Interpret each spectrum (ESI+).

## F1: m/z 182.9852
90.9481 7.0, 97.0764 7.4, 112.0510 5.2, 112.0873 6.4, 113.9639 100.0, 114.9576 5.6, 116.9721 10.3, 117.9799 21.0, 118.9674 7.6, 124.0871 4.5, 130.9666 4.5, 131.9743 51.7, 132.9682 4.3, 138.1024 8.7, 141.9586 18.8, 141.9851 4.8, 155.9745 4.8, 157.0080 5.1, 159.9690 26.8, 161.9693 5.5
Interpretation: Reads as inorganic or metal-containing ion. RT 6.9 min.

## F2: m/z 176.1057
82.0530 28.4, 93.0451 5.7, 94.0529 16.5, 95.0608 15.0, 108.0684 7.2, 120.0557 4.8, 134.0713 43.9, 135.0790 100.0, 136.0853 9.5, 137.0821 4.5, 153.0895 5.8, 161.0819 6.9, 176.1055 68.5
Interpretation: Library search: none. Formula: undetermined. Low-mass fragments fit 134.0713 C7H8N3+. RT 6.9 min.

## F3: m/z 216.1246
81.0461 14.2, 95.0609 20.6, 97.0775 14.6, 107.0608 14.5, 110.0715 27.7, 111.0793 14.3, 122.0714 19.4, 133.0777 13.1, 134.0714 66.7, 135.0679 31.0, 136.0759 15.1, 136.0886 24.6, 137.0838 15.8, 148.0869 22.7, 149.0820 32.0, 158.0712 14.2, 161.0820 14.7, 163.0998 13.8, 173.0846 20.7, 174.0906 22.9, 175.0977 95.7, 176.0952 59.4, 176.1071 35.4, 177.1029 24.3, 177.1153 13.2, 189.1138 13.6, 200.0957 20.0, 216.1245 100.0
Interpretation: Best ion formula, uncertain: C11H14N5+. This spectrum alone may not be enough to confirm it. RT 6.9 min.
Peak assignments: 216.1245 precursor; 189.1138 C10H13N4+; 176.1071 C9H12N4+•; 175.0977 C9H11N4+; 174.0906 C9H10N4+•; 161.0820 C8H9N4+; 158.0712 C9H8N3+; 149.0820 C7H9N4+; 148.0869 C8H10N3+; 135.0679 C6H7N4+; 134.0714 C7H8N3+; 122.0714 C6H8N3+; 110.0715 C5H8N3+; 107.0608 C6H7N2+; 95.0609 C5H7N2+

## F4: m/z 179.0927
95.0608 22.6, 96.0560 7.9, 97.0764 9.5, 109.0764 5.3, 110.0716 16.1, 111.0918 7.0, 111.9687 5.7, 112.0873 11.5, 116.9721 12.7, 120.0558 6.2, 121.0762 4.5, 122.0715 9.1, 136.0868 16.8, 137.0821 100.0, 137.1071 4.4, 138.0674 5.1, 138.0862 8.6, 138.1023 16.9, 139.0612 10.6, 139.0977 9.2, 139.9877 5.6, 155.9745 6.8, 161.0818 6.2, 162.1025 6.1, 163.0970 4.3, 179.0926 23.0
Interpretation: Ion C8H11N4O+, likely [M+H]+ of C8H10N4O; structure open. RT 6.8 min.
Peak assignments: 179.0926 precursor; 161.0818 C8H9N4+; 139.0612 C5H7N4O+; 138.0674 C6H8N3O+; 137.0821 C6H9N4+; 136.0868 C7H10N3+; 122.0715 C6H8N3+; 121.0762 C7H9N2+; 120.0558 C6H6N3+; 112.0873 C5H10N3+; 111.0918 C6H11N2+; 110.0716 C5H8N3+; 109.0764 C6H9N2+; 97.0764 C5H9N2+; 96.0560 C4H6N3+; 95.0608 C5H7N2+

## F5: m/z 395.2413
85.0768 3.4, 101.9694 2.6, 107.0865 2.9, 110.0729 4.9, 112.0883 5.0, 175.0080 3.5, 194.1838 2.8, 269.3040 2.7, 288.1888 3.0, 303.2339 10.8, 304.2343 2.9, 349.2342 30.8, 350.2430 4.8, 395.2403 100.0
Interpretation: Best ion formula, uncertain: C20H36NaO6+. This scan alone may not settle the call. RT 6.9 min.

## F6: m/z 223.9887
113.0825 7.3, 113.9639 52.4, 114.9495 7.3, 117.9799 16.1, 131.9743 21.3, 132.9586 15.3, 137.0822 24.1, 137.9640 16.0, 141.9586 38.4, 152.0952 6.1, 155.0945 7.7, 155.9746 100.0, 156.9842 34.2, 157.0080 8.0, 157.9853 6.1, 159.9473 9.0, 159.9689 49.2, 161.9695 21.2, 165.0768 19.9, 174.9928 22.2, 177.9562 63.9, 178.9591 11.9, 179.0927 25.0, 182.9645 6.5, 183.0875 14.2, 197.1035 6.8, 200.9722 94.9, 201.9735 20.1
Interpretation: Reads as inorganic or metal-containing ion. RT 6.9 min.

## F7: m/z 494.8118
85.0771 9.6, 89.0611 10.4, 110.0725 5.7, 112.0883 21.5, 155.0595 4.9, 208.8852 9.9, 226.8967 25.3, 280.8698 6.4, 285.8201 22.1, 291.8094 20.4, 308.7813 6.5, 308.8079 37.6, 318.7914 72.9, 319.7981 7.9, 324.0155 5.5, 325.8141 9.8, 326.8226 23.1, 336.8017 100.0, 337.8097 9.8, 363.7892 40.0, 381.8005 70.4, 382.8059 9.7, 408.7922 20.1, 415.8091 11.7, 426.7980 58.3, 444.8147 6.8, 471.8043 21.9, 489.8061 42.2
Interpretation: Reads as inorganic or metal-containing ion. RT 6.9 min.

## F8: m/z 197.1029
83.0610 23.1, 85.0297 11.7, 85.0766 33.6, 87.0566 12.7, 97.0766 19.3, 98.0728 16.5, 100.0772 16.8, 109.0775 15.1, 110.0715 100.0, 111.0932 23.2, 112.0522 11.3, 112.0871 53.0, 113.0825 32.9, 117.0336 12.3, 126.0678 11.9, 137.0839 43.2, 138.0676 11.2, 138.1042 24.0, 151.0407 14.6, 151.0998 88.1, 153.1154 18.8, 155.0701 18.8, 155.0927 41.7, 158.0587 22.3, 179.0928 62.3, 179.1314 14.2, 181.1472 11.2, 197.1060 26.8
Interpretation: Ion C8H13N4O2+, likely [M+H]+ of C8H12N4O2; structure open. RT 6.9 min.
Ranked candidates for C8H12N4O2 [M+H]+: 2-acetamido-3-(1H-imidazol-5-yl)propanamide, CC(=O)NC(Cc1cnc[nH]1)C(N)=O (9%); N-acetyl-2-amino-3-(1H-imidazol-5-yl)propanamide, CC(=O)NC(=O)C(N)Cc1cnc[nH]1 (6%); CC(=N)NC(Cc1cnc[nH]1)C(=O)O (in silico) (3%); not listed (82%)
Peak assignments: 197.1060 precursor; 179.0928 C8H11N4O+; 155.0927 C6H11N4O+; 155.0701 C6H9N3O2+•; 113.0825 C4H9N4+; 112.0871 C5H10N3+; 110.0715 C5H8N3+; 97.0766 C5H9N2+; 85.0766 C4H9N2+; 83.0610 C4H7N2+

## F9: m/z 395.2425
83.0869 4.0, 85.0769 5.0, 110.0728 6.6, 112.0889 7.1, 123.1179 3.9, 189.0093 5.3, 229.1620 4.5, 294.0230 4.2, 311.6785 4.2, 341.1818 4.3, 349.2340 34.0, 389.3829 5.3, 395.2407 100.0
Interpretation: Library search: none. Formula: undetermined. Low-mass fragments fit 123.1179 C9H15+, 85.0769 C4H9N2+. RT 6.8 min.

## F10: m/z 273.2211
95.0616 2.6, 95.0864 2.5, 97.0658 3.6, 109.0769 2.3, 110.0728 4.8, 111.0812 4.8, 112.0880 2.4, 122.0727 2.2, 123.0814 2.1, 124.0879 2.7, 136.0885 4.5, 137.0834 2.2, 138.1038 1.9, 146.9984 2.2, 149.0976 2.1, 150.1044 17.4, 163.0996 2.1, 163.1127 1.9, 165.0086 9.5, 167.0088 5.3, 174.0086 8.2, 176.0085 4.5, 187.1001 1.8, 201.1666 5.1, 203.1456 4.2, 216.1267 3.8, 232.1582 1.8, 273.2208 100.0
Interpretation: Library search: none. Formula: undetermined. Low-mass fragments fit 163.1127 C11H15O+, 123.0814 C8H11O+, 111.0812 C7H11O+, 95.0864 C7H11+. RT 6.8 min.

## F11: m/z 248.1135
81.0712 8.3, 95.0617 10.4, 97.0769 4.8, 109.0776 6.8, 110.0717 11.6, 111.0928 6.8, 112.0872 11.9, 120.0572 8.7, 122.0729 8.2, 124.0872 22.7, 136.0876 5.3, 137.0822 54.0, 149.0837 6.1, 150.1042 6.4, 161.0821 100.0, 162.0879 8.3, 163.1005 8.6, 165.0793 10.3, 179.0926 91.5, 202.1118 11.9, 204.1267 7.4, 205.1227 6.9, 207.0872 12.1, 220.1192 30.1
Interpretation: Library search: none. Formula: undetermined. Losses from the precursor: CO to 220.1192. Low-mass fragments fit 136.0876 C7H10N3+, 124.0872 C6H10N3+, 112.0872 C5H10N3+, 110.0717 C5H8N3+. RT 6.8 min.

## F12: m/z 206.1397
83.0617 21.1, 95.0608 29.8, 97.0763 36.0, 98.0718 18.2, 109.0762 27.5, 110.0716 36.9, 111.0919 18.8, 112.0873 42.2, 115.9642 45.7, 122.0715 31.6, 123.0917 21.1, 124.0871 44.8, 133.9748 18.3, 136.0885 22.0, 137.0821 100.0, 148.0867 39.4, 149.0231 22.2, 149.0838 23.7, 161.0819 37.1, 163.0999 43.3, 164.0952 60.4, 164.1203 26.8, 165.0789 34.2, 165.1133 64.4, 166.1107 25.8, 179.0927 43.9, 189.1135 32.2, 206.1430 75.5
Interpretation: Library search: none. Formula: undetermined. Losses from the precursor: NH3 to 189.1135, C2H7N to 161.0819. Low-mass fragments fit 124.0871 C6H10N3+, 123.0917 C7H11N2+, 122.0715 C6H8N3+, 112.0873 C5H10N3+, 111.0919 C6H11N2+, 110.0716 C5H8N3+, 109.0762 C6H9N2+, 98.0718 C4H8N3+, 97.0763 C5H9N2+, 95.0608 C5H7N2+. RT 6.9 min.

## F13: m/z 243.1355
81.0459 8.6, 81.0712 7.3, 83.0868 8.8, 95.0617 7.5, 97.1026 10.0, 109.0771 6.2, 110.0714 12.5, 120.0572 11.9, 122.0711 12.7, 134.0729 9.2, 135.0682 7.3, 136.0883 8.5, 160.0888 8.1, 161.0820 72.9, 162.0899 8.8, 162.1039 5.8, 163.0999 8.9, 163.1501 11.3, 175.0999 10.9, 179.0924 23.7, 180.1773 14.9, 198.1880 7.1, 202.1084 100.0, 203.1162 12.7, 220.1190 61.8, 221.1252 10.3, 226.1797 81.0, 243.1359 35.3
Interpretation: Ion formula C12H15N6+; adduct and structure open. This ion alone may not settle the call. RT 6.8 min.

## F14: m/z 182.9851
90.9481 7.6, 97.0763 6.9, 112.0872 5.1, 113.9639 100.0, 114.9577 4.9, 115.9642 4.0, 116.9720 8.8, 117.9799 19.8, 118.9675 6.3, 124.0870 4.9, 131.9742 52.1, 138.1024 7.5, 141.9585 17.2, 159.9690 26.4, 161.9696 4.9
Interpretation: Reads as inorganic or metal-containing ion. RT 6.8 min.

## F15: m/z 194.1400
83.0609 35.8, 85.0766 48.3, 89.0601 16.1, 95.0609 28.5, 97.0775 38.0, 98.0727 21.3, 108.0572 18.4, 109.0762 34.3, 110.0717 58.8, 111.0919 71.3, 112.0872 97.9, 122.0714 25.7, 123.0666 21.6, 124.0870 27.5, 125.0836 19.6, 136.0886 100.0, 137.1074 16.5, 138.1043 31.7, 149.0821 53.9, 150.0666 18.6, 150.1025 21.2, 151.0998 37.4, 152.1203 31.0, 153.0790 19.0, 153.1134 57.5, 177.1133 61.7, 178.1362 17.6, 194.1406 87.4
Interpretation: Ion formula C9H16N5+; adduct and structure open. RT 6.8 min.
Peak assignments: 194.1406 precursor; 153.1134 C7H13N4+; 150.1025 C8H12N3+; 149.0821 C7H9N4+; 137.1074 C8H13N2+; 124.0870 C6H10N3+; 123.0666 C5H7N4+; 122.0714 C6H8N3+; 112.0872 C5H10N3+; 111.0919 C6H11N2+; 110.0717 C5H8N3+; 109.0762 C6H9N2+; 95.0609 C5H7N2+; 85.0766 C4H9N2+; 83.0609 C4H7N2+

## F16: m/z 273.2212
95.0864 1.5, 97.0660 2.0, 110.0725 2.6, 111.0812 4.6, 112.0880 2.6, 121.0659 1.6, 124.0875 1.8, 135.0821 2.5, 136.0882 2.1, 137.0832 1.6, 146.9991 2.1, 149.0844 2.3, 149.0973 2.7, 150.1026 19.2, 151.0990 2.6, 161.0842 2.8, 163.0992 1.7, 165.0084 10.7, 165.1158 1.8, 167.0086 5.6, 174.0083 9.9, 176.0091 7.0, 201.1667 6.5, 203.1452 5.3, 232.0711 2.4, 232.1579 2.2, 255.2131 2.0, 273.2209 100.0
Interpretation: Best ion formula, uncertain: C19H29O+. This spectrum alone may not be enough to confirm it. RT 6.9 min.

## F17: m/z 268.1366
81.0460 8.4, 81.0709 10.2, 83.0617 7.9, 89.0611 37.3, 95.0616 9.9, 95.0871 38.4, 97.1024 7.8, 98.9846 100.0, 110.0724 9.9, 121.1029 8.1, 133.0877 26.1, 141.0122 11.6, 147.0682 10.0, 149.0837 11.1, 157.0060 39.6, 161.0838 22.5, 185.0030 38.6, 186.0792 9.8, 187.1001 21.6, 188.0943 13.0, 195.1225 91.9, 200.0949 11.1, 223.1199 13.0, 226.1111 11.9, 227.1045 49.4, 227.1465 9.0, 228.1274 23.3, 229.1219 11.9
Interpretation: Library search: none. Formula: undetermined. RT 6.8 min.

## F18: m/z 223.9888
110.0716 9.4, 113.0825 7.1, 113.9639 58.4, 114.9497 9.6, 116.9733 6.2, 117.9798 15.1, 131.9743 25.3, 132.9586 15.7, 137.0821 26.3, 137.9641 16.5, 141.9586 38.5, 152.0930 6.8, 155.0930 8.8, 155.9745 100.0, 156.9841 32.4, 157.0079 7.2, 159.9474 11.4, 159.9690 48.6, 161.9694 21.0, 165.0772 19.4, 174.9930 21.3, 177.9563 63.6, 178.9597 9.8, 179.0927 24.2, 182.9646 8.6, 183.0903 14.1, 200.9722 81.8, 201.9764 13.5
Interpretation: Reads as inorganic or metal-containing ion. RT 6.8 min.

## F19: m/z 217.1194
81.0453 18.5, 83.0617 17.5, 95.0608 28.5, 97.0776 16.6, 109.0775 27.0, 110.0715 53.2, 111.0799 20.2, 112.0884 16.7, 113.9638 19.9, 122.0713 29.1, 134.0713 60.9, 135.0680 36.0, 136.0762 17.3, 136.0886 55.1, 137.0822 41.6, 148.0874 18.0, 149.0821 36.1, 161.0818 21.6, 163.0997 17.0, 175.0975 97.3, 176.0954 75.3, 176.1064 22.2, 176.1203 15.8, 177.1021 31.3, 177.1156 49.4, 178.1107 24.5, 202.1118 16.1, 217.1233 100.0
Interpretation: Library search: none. Formula: undetermined. Low-mass fragments fit 148.0874 C8H10N3+, 134.0713 C7H8N3+, 122.0713 C6H8N3+, 110.0715 C5H8N3+, 95.0608 C5H7N2+, 81.0453 C4H5N2+. RT 6.9 min.

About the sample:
Source given for the study: drinking fountain
Mass spectrometer: Q Exactive
Preparation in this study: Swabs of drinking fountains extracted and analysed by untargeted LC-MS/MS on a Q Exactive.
Setting: public drinking fountain
Material: drinking fountain swab
Dataset: Wide MS Course Human Habitat Group 5
Tags: Metabolomics, Meta-metabolimcs
